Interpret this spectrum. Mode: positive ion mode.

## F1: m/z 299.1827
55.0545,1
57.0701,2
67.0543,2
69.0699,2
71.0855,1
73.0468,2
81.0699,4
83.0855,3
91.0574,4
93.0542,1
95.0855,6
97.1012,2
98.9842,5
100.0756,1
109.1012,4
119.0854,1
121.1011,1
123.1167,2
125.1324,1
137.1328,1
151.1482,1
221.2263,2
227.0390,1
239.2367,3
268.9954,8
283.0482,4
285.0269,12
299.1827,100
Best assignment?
Ion formula probably C14H28NaO5+. Another ion of the same compound would help confirm this. Eluted at 8.1 min.

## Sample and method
MS platform: Q Exactive HF
Preparation in this study: Reverse phase Acquity HSS T3 column (2.1 x 150 mm, 1.8 um); A water with 0.1% formic acid, B methanol; Q Exactive HF, data dependent MS/MS, positive mode.
Sample metadata: run type: pooled QC; method: reverse phase, positive mode, data dependent acquisition, Q Exactive HF
Study: Komagataella phaffii metabolites RP MeOH
Tags: yeast, RP, metabolites
MassIVE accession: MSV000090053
